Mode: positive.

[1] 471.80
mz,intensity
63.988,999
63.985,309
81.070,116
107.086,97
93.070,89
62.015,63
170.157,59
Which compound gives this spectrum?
Reads as inorganic or metal-containing ion. A better scan would help confirm this. Confidence 0.78. tR 10.5 min.

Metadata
Organism: Euphorbiaceae
Instrument: Q-Exactive Plus
Preparation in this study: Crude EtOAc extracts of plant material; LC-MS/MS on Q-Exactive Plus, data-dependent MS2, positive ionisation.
Method: Q-Exactive Plus, ddMS2, positive mode
Material: plant crude extract
Setting: New Caledonia
Extract: ethyl acetate
Title: New Caledonian Euphorbiaceae part2
